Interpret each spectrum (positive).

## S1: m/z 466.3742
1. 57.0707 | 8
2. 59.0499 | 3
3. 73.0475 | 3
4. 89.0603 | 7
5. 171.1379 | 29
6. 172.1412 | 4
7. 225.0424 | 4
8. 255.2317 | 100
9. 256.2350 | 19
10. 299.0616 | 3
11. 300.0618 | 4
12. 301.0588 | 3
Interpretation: Low-mass fragments fit 89.0603 C4H9O2+, 57.0707 C4H9+. tR 2098 s.

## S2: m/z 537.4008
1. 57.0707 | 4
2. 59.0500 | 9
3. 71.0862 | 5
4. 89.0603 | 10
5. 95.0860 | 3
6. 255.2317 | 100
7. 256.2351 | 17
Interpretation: Low-mass fragments fit 89.0603 C4H9O2+, 59.0500 C3H7O+. tR 2106 s.

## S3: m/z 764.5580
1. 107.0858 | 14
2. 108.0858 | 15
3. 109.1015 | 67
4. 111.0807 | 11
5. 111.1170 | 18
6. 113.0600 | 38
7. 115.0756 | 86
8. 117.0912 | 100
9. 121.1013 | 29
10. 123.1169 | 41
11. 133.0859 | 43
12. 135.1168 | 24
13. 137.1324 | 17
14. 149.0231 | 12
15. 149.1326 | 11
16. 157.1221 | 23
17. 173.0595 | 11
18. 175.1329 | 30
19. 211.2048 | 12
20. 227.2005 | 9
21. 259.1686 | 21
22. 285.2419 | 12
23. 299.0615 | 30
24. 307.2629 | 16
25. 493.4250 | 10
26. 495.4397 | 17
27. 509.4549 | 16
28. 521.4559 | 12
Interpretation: Low-mass fragments fit 149.1326 C11H17+, 137.1324 C10H17+, 135.1168 C10H15+, 123.1169 C9H15+, 121.1013 C9H13+, 115.0756 C6H11O2+, 113.0600 C6H9O2+, 111.1170 C8H15+, 111.0807 C7H11O+, 109.1015 C8H13+, 107.0858 C8H11+. tR 2102 s.

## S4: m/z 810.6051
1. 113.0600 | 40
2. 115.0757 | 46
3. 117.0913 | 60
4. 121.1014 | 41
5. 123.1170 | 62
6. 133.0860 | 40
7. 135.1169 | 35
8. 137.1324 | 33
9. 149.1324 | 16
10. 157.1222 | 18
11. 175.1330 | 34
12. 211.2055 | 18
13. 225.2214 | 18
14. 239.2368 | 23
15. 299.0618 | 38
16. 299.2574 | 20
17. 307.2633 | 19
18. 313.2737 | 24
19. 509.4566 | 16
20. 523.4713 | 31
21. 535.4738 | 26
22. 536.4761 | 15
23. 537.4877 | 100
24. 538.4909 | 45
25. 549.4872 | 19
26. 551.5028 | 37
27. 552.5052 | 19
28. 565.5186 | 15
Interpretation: Low-mass fragments fit 149.1324 C11H17+, 137.1324 C10H17+, 135.1169 C10H15+, 123.1170 C9H15+, 121.1014 C9H13+, 117.0913 C6H13O2+, 115.0757 C6H11O2+, 113.0600 C6H9O2+. tR 2103 s.

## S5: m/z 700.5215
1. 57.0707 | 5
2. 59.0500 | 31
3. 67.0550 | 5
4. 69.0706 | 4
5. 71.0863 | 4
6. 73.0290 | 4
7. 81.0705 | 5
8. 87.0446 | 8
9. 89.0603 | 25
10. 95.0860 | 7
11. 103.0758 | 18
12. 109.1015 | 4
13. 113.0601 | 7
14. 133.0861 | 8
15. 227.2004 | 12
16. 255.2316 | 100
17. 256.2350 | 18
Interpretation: Low-mass fragments fit 113.0601 C6H9O2+, 103.0758 C5H11O2+, 95.0860 C7H11+, 89.0603 C4H9O2+, 87.0446 C4H7O2+, 81.0705 C6H9+, 59.0500 C3H7O+. tR 2105 s.

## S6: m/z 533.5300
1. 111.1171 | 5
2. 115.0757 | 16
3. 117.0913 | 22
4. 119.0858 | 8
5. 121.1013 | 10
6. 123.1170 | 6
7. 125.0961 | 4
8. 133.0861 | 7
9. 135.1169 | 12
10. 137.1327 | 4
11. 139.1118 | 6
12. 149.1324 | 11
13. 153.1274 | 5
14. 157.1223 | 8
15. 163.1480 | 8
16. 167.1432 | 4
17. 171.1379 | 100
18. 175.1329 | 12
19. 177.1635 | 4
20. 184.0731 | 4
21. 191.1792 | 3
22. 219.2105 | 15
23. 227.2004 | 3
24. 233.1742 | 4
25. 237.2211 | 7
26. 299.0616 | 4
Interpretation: Low-mass fragments fit 149.1324 C11H17+, 135.1169 C10H15+, 123.1170 C9H15+, 121.1013 C9H13+, 119.0858 C9H11+, 117.0913 C6H13O2+, 115.0757 C6H11O2+, 111.1171 C8H15+. tR 2099 s.

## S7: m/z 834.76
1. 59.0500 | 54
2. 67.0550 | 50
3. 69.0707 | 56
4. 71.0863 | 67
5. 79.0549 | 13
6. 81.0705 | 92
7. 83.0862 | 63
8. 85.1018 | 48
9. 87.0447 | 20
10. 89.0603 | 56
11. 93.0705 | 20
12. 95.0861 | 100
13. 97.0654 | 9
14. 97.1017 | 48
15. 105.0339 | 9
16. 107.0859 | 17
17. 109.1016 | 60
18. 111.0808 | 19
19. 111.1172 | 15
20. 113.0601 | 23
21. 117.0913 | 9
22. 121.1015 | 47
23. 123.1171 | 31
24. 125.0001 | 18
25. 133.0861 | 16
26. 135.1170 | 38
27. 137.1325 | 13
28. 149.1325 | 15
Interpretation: Low-mass fragments fit 149.1325 C11H17+, 137.1325 C10H17+, 135.1170 C10H15+, 123.1171 C9H15+, 121.1015 C9H13+, 117.0913 C6H13O2+, 113.0601 C6H9O2+, 111.1172 C8H15+, 111.0808 C7H11O+, 109.1016 C8H13+, 107.0859 C8H11+, 97.1017 C7H13+, 97.0654 C6H9O+, 95.0861 C7H11+, 93.0705 C7H9+, 89.0603 C4H9O2+, 87.0447 C4H7O2+, 85.1018 C6H13+, 83.0862 C6H11+, 81.0705 C6H9+, 79.0549 C6H7+, 71.0863 C5H11+, 69.0707 C5H9+, 67.0550 C5H7+, 59.0500 C3H7O+. tR 2101 s.

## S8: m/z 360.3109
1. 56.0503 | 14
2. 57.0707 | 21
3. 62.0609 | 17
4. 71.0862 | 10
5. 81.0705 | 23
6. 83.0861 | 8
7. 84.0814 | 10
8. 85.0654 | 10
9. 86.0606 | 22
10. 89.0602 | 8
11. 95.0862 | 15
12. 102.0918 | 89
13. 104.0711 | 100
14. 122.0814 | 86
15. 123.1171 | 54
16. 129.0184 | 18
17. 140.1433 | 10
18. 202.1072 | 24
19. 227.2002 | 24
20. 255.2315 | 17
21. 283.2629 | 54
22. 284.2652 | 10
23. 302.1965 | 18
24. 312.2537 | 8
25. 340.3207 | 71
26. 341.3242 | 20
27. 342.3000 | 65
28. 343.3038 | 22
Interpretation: Low-mass fragments fit 140.1433 C9H18N+, 123.1171 C9H15+, 122.0814 C4H12NO3+, 104.0711 C4H10NO2+, 102.0918 C5H12NO+, 95.0862 C7H11+, 89.0602 C4H9O2+, 86.0606 C4H8NO+, 85.0654 C5H9O+, 84.0814 C5H10N+, 83.0861 C6H11+, 81.0705 C6H9+, 71.0862 C5H11+, 62.0609 C2H8NO+, 57.0707 C4H9+, 56.0503 C3H6N+. tR 2101 s.

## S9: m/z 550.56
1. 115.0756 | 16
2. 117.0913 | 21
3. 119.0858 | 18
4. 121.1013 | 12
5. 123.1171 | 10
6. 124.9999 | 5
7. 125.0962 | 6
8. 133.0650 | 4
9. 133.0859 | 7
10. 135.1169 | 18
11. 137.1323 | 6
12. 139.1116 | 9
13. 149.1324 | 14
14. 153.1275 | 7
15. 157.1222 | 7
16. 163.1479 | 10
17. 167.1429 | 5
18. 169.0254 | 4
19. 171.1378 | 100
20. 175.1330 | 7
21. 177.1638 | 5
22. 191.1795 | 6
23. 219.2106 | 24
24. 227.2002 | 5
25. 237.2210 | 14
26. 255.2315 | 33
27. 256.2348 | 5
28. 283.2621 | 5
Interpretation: Low-mass fragments fit 149.1324 C11H17+, 135.1169 C10H15+, 123.1171 C9H15+, 121.1013 C9H13+, 119.0858 C9H11+, 117.0913 C6H13O2+, 115.0756 C6H11O2+. tR 2104 s.

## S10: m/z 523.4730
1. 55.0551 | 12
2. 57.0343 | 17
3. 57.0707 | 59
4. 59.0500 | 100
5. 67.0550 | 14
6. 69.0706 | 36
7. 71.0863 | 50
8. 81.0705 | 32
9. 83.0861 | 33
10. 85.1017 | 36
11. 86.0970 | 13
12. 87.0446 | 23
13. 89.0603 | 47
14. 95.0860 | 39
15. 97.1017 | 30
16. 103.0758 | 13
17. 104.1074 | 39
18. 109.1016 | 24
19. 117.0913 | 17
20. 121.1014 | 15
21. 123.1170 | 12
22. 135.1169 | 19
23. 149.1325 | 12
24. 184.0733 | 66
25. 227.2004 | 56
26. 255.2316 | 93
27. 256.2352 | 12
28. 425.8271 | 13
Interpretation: Low-mass fragments fit 149.1325 C11H17+, 135.1169 C10H15+, 123.1170 C9H15+, 121.1014 C9H13+, 117.0913 C6H13O2+, 109.1016 C8H13+, 104.1074 C5H14NO+, 103.0758 C5H11O2+, 97.1017 C7H13+, 95.0860 C7H11+, 89.0603 C4H9O2+, 87.0446 C4H7O2+, 86.0970 C5H12N+, 85.1017 C6H13+, 83.0861 C6H11+, 81.0705 C6H9+, 71.0863 C5H11+, 69.0706 C5H9+, 67.0550 C5H7+, 59.0500 C3H7O+, 57.0707 C4H9+, 57.0343 C3H5O+, 55.0551 C4H7+. tR 2099 s.

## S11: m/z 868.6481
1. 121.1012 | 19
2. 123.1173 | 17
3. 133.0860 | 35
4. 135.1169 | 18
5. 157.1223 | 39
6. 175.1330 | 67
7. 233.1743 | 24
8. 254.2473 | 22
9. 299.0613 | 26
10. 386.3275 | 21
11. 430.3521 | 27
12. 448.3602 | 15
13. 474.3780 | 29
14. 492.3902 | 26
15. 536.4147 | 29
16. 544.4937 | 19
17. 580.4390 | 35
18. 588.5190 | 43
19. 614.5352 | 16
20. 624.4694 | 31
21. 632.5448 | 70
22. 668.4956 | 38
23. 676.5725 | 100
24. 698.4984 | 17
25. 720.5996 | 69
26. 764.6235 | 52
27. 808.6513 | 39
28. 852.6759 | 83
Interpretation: Low-mass fragments fit 135.1169 C10H15+, 123.1173 C9H15+, 121.1012 C9H13+. tR 2099 s.

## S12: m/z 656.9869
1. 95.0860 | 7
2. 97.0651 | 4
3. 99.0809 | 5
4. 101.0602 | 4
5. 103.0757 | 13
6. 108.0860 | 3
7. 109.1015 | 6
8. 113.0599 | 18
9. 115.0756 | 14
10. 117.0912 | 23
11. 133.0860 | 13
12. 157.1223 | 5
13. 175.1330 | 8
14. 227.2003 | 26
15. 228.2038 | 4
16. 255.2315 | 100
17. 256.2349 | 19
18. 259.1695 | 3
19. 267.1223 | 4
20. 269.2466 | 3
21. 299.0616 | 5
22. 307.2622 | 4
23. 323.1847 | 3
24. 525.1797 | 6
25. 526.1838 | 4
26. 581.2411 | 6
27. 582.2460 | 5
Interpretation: Low-mass fragments fit 113.0599 C6H9O2+, 109.1015 C8H13+, 103.0757 C5H11O2+, 99.0809 C6H11O+, 95.0860 C7H11+. tR 2098 s.

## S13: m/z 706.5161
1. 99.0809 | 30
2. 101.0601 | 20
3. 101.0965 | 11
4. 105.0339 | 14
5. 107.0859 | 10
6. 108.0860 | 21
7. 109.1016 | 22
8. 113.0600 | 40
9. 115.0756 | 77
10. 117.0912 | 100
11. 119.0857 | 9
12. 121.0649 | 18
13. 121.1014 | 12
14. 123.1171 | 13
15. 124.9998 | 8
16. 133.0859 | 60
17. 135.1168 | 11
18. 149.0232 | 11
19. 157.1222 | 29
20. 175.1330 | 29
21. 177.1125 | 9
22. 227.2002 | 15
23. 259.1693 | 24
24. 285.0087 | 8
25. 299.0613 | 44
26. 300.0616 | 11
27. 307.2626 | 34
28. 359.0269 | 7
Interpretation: Low-mass fragments fit 135.1168 C10H15+, 123.1171 C9H15+, 121.1014 C9H13+, 119.0857 C9H11+, 117.0912 C6H13O2+, 115.0756 C6H11O2+, 113.0600 C6H9O2+, 109.1016 C8H13+, 107.0859 C8H11+, 101.0965 C6H13O+, 101.0601 C5H9O2+, 99.0809 C6H11O+. tR 2103 s.

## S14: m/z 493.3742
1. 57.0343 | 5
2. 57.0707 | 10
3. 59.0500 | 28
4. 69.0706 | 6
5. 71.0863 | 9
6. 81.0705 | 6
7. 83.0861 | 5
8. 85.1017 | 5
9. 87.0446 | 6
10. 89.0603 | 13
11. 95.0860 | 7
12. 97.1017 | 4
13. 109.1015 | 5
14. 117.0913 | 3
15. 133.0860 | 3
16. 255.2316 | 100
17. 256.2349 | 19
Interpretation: Low-mass fragments fit 95.0860 C7H11+, 89.0603 C4H9O2+, 87.0446 C4H7O2+, 85.1017 C6H13+, 83.0861 C6H11+, 81.0705 C6H9+, 71.0863 C5H11+, 69.0706 C5H9+, 59.0500 C3H7O+, 57.0707 C4H9+. tR 2100 s.

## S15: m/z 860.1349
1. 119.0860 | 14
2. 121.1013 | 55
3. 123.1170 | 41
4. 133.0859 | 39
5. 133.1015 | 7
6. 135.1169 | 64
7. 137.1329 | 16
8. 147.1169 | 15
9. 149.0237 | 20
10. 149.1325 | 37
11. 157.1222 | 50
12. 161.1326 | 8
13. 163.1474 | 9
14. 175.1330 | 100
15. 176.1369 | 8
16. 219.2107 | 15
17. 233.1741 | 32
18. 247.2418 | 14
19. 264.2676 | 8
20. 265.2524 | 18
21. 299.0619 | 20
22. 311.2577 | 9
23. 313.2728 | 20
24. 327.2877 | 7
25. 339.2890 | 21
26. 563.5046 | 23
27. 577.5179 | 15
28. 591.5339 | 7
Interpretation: Low-mass fragments fit 161.1326 C12H17+, 149.1325 C11H17+, 147.1169 C11H15+, 137.1329 C10H17+, 135.1169 C10H15+, 123.1170 C9H15+, 121.1013 C9H13+, 119.0860 C9H11+. tR 2106 s.

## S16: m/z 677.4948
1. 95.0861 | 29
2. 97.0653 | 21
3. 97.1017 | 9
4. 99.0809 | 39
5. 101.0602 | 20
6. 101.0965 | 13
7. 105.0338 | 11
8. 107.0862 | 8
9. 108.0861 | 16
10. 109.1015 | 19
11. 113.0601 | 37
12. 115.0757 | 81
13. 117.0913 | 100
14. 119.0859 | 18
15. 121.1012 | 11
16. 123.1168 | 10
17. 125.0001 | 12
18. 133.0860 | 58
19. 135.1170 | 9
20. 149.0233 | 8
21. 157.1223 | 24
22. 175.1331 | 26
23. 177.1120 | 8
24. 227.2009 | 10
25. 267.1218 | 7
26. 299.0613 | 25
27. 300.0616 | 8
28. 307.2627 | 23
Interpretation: Low-mass fragments fit 135.1170 C10H15+, 123.1168 C9H15+, 121.1012 C9H13+, 119.0859 C9H11+, 117.0913 C6H13O2+, 115.0757 C6H11O2+, 113.0601 C6H9O2+, 109.1015 C8H13+, 107.0862 C8H11+, 101.0965 C6H13O+, 101.0602 C5H9O2+, 99.0809 C6H11O+, 97.1017 C7H13+, 97.0653 C6H9O+, 95.0861 C7H11+. tR 2102 s.

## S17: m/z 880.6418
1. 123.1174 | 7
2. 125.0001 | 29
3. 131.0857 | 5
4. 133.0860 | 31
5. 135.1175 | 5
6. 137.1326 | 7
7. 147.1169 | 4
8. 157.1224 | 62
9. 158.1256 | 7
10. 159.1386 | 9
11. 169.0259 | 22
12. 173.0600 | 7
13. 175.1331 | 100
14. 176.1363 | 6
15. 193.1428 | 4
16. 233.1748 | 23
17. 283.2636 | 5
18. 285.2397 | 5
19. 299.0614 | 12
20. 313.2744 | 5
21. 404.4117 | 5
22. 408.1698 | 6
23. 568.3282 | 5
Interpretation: Low-mass fragments fit 159.1386 C9H19O2+, 137.1326 C10H17+, 123.1174 C9H15+. tR 2105 s.

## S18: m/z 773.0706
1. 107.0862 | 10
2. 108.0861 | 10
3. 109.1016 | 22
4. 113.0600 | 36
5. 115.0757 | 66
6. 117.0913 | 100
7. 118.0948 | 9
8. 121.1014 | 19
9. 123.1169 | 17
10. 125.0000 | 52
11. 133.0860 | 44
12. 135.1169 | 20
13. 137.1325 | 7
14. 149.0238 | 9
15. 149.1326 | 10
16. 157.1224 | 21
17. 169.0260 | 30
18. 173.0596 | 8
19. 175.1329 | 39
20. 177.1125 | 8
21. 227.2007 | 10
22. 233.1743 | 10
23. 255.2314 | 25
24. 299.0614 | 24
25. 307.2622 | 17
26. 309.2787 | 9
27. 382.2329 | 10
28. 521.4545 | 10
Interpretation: Low-mass fragments fit 149.1326 C11H17+, 137.1325 C10H17+, 135.1169 C10H15+, 123.1169 C9H15+, 121.1014 C9H13+, 117.0913 C6H13O2+, 115.0757 C6H11O2+, 113.0600 C6H9O2+, 109.1016 C8H13+, 107.0862 C8H11+. tR 2100 s.

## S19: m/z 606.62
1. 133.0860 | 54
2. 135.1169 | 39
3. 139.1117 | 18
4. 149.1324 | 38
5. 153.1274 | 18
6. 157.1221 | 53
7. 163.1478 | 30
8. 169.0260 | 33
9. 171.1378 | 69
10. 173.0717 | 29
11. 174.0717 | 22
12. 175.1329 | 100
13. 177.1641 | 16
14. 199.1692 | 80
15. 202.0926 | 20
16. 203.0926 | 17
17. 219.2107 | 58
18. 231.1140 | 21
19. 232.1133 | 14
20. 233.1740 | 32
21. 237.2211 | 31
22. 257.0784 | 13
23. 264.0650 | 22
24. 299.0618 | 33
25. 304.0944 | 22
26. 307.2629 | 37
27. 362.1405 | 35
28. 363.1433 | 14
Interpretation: Low-mass fragments fit 135.1169 C10H15+. tR 2104 s.

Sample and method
Organism: Theonella swinhoei
Instrument: Q Exactive
Study design: Extracts of Theonella swinhoei (white chemotype) sponges from Israel and Japan were analysed by LC-MS to study production of theonellamide peptides. Runs cover whole sponge, separated cell fractions and different extraction or acquisition settings.
Preparation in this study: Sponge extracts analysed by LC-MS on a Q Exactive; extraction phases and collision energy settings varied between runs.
Project: Theonella swinhoei (white chemotype)
